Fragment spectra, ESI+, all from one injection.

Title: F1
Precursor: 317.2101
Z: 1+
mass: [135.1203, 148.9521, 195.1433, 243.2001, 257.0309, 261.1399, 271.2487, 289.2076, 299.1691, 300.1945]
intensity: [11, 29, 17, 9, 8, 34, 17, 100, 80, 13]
The ion is C20H29O3+. This scan alone may not settle the call. Some main peaks are unassigned, so the spectrum may be mixed. RT 783 s.

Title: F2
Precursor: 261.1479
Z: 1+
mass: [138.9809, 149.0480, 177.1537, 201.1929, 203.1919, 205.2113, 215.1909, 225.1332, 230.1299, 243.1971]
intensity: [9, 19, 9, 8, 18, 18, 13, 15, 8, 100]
Ion formula probably C16H21O3+. This scan alone may not settle the call. Some main peaks are unassigned, so the spectrum may be mixed. RT 791 s.

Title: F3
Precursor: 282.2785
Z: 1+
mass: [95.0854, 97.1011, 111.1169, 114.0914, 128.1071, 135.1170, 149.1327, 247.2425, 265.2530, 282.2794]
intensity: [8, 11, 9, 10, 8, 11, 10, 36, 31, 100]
Tentatively the lipid FA 18:1 amide (C18H35NO, [M+H]+). Confidence 0.61. RT 793 s.
Peaks:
282.2794 C18H36NO+ (precursor)
265.2530 C18H33O+ loss of NH3
247.2425 C18H31+ loss of H2O + NH3
149.1327 C11H17+
135.1170 C10H15+
128.1071 C7H14NO+
114.0914 C6H12NO+
111.1169 C8H15+
97.1011 C7H13+
95.0854 C7H11+

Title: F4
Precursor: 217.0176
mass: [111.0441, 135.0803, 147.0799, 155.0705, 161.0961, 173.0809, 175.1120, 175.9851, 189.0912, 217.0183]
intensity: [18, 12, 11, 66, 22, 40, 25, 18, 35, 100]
Fragments with one fitting formula: 111.0441 C6H7O2+. RT 798 s.

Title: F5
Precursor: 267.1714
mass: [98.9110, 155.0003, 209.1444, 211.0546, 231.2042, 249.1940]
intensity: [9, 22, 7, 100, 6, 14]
The ion is C12H28O4P+. This scan alone may not settle the call. Some main peaks are unassigned, so the spectrum may be mixed. RT 805 s.

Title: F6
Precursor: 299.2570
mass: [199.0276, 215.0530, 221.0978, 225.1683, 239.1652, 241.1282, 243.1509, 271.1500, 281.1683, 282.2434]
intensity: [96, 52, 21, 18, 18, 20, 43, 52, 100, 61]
Ion formula probably C18H35O3+. This scan alone may not settle the call. Some main peaks are unassigned, so the spectrum may be mixed. RT 807 s.

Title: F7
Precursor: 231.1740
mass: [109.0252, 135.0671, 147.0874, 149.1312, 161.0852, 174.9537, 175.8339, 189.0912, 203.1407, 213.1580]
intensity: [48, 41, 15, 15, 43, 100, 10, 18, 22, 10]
The ion is C16H23O+. This scan alone may not settle the call. Some main peaks are unassigned, so the spectrum may be mixed. RT 809 s.

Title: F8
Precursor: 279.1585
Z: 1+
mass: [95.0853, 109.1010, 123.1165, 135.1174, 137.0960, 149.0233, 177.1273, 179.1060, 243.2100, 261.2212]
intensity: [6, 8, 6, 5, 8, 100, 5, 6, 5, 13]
Ion C16H23O4+, likely [M+H]+ of C16H22O4; structure open. Confidence 1.00. RT 810 s.
Peaks:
179.1060 C11H15O2+
177.1273 C12H17O+
149.0233 C8H5O3+
137.0960 C9H13O+
135.1174 C10H15+
123.1165 C9H15+
109.1010 C8H13+
95.0853 C7H11+
Ranked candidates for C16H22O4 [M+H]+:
Dibutyl phthalate, CCCCOC(=O)c1ccccc1C(=O)OCCCC 0.28
Diisobutyl phthalate, CC(C)COC(=O)c1ccccc1C(=O)OCC(C)C 0.10
MEHP, CCCCC(CC)COC(=O)c1ccccc1C(=O)O 0.07
Octyl hydrogen phthalate, CCCCCCCCOC(=O)c1ccccc1C(=O)O 0.07
di-sec-butyl phthalate, CCC(C)OC(=O)c1ccccc1C(=O)OC(C)CC 0.04
none of these 0.44

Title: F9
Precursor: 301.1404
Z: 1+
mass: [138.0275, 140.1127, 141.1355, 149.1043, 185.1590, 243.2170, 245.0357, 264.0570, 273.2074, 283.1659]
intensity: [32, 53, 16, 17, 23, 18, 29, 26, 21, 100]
Ion formula probably C16H22NaO4+. This scan alone may not settle the call. Some main peaks are unassigned, so the spectrum may be mixed. RT 815 s.

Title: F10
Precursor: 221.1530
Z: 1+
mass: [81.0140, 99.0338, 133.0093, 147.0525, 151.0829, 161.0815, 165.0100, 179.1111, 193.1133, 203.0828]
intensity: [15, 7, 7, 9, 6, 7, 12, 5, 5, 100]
The ion is C14H21O2+. This scan alone may not settle the call. Some main peaks are unassigned, so the spectrum may be mixed. RT 819 s.

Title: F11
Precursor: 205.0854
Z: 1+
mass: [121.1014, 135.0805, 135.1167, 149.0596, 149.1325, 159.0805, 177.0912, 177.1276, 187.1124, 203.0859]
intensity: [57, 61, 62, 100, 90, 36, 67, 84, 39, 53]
The ion is C12H13O3+. This scan alone may not settle the call. RT 820 s.

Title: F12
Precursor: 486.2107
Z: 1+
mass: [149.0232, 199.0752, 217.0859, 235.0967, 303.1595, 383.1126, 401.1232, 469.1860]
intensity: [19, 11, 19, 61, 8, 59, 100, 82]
Ion formula probably C26H32NO8+. Confidence 0.81. RT 821 s.
Peaks:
469.1860 C26H29O8+ loss of NH3
401.1232 C21H21O8+ loss of C5H11N
383.1126 C21H19O7+
303.1595 C18H23O4+
235.0967 C13H15O4+
217.0859 C13H13O3+
199.0752 C13H11O2+
149.0232 C8H5O3+

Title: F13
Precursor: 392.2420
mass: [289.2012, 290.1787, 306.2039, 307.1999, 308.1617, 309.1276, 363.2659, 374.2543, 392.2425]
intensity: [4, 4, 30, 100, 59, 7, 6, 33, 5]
Ion formula probably C22H34NO5+. Some main peaks are unassigned, so the spectrum may be mixed. RT 830 s.

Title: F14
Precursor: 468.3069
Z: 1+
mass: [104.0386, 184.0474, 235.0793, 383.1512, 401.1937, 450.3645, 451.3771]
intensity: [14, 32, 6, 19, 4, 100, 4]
Ion formula probably C22H47NO7P+. Some main peaks are unassigned, so the spectrum may be mixed. RT 831 s.

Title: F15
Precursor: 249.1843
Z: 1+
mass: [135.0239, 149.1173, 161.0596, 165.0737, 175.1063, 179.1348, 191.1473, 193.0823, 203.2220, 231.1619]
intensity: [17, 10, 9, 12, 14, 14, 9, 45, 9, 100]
The ion is C16H25O2+. This scan alone may not settle the call. Some main peaks are unassigned, so the spectrum may be mixed. RT 832 s.

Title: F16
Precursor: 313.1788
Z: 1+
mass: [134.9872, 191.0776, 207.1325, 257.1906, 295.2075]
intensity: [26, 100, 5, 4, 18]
The ion is C20H25O3+. This scan alone may not settle the call. Some main peaks are unassigned, so the spectrum may be mixed. RT 834 s.

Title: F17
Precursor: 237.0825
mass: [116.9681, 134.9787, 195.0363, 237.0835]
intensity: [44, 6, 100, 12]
Reads as calcium adduct ion (CaC8H21O3S+). Confidence 0.93. RT 836 s.

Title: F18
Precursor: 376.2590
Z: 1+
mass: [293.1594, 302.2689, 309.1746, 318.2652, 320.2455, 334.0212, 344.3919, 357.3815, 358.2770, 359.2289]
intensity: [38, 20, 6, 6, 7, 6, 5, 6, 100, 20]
Ion formula probably C21H34N3O3+. This scan alone may not settle the call. RT 847 s.

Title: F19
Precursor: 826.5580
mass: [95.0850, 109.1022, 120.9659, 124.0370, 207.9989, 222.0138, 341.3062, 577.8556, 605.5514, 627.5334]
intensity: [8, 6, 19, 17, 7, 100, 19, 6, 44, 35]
Ion formula probably C43H82NNaO10P+. Confidence 0.66. RT 850 s.
Peaks:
605.5514 C39H73O4+
341.3062 C21H41O3+
222.0138 C4H10NNaO6P+
207.9989 C3H8NNaO6P+
124.0370 C4H7NNaO2+
109.1022 C8H13+
95.0850 C7H11+
Ranked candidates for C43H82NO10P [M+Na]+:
CCCCCCCCC=CCCCCCCCC(=O)OC(COC(=O)CCCCCCCCCCCCCCCCC)COP(=O)(O)OCCNCC(=O)O 0.07
PT(18:0/18:1(9Z)), CCCCCCCCC=CCCCCCCCC(=O)OC(COC(=O)CCCCCCCCCCCCCCCCC)COP(=O)(O)OC(C)C(N)C(=O)O 0.06
none of these 0.87

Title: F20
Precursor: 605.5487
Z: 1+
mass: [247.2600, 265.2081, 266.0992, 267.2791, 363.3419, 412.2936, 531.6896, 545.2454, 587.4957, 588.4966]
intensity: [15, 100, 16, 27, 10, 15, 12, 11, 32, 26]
The ion is C39H73O4+. This scan alone may not settle the call. RT 853 s.

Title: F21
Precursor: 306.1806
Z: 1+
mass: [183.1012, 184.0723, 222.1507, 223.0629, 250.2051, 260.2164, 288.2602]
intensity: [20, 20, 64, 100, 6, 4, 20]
Ion formula probably C16H24N3O3+. This scan alone may not settle the call. RT 855 s.

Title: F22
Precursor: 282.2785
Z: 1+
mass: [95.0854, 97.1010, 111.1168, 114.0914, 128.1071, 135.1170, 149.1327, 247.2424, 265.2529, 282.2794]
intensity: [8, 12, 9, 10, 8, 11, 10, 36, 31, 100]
Tentatively the lipid FA 18:1 amide (C18H35NO, [M+H]+). Confidence 0.61. RT 855 s.
Peaks:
282.2794 C18H36NO+ (precursor)
265.2529 C18H33O+ loss of NH3
247.2424 C18H31+ loss of H2O + NH3
149.1327 C11H17+
135.1170 C10H15+
128.1071 C7H14NO+
114.0914 C6H12NO+
111.1168 C8H15+
97.1010 C7H13+
95.0854 C7H11+

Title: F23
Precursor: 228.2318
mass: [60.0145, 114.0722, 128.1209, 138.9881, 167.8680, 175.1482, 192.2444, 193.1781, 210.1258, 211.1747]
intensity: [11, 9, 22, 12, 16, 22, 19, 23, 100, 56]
Ion formula probably C14H30NO+. This scan alone may not settle the call. Some main peaks are unassigned, so the spectrum may be mixed. RT 858 s.

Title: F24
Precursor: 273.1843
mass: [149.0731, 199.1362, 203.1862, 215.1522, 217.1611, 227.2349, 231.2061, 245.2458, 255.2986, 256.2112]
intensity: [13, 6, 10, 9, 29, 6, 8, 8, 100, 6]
Ion formula probably C18H25O2+. This scan alone may not settle the call. Some main peaks are unassigned, so the spectrum may be mixed. RT 859 s.

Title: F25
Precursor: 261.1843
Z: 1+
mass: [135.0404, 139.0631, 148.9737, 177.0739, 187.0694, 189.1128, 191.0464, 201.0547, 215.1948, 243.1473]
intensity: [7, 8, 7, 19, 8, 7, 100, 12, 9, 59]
The ion is C17H25O2+. This scan alone may not settle the call. Some main peaks are unassigned, so the spectrum may be mixed. RT 866 s.

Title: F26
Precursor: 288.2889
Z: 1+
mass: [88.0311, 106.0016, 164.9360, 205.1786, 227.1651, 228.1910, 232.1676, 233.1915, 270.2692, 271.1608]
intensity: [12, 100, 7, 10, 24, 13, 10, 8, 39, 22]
Ion formula probably C17H38NO2+. RT 874 s.

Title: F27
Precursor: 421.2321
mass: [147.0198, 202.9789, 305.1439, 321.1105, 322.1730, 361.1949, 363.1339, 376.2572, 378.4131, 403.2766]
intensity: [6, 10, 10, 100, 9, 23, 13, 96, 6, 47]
Ion formula probably C18H39NaO7P+. This scan alone may not settle the call. RT 882 s.

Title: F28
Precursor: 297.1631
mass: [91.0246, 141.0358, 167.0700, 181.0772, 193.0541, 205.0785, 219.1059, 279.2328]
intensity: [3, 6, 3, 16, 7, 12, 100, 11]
The ion is C23H21+. This scan alone may not settle the call. Some main peaks are unassigned, so the spectrum may be mixed. RT 883 s.

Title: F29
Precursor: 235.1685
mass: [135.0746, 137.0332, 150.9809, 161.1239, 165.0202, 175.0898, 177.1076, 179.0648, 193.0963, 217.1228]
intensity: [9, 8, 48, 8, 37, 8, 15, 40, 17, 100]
The ion is C15H23O2+. This scan alone may not settle the call. Some main peaks are unassigned, so the spectrum may be mixed. RT 886 s.

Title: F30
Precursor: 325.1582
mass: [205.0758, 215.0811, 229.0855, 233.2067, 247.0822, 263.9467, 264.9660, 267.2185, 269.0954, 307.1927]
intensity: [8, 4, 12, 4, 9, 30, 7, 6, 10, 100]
Ion formula probably C24H21O+. This scan alone may not settle the call. Some main peaks are unassigned, so the spectrum may be mixed. RT 887 s.

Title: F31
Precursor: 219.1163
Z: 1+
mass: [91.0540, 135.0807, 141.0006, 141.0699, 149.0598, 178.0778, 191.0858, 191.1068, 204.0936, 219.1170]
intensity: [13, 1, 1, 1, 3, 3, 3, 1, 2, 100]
Ion formula probably C17H15+. Confidence 0.51. RT 891 s.
Peaks:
219.1170 C17H15+ (precursor)
204.0936 C16H12+•
191.0858 C15H11+ loss of C2H4
178.0778 C14H10+•
141.0699 C11H9+ loss of C6H6
91.0540 C7H7+
Ranked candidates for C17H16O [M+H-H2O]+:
OCC12CCC(c3ccccc31)c1ccccc12 0.16
2-benzhydrylidenecyclobutan-1-ol, OC1CCC1=C(c1ccccc1)c1ccccc1 0.04
OCC1CC2c3ccccc3C1c1ccccc12 0.03
none of these 0.77

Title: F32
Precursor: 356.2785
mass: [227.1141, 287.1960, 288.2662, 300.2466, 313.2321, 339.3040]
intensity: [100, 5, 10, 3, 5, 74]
The ion is C20H38NO4+. This scan alone may not settle the call. RT 894 s.

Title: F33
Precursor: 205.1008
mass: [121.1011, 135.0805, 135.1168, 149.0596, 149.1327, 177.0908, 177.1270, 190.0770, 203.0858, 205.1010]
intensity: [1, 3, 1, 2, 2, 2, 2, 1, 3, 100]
Unassigned. RT 894 s.

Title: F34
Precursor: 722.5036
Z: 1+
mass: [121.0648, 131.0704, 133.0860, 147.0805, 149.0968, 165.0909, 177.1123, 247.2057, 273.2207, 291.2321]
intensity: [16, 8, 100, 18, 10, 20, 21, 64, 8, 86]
Tentatively CCCCCCCCCc1ccc(OCCOCCOCCOCCOCCOCCOCCOCCOCCOCCOCCO)cc1 or a related isomer (C37H68O12, [M+NH4]+). Likely class: Phenol ethers. Confidence 0.53. RT 895 s.
Peaks:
291.2321 C19H31O2+
273.2207 C19H29O+
247.2057 C17H27O+
177.1123 C8H17O4+
165.0909 C10H13O2+
149.0968 C10H13O+
147.0805 C10H11O+
133.0860 C6H13O3+
131.0704 C6H11O3+
121.0648 C8H9O+
Ranked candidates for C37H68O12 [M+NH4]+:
CCCCCCCCCc1ccc(OCCOCCOCCOCCOCCOCCOCCOCCOCCOCCOCCO)cc1 0.39
CCCCCCC(C)(C)c1ccc(OCCOCCOCCOCCOCCOCCOCCOCCOCCOCCOCCO)cc1 0.05
CCC(C)CCC(CC)c1ccc(OCCOCCOCCOCCOCCOCCOCCOCCOCCOCCOCCO)cc1 0.05
CCCCCC(C)(CC)c1ccc(OCCOCCOCCOCCOCCOCCOCCOCCOCCOCCOCCO)cc1 0.04
none of these 0.47

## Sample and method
Sample origin: Homo sapiens
MS platform: LTQ Orbitrap Velos
Time: 0 hours
Method: lipidomics, positive mode
Material: Calu-3 2B4 cells
Treatment: icMERS-CoV infection
Data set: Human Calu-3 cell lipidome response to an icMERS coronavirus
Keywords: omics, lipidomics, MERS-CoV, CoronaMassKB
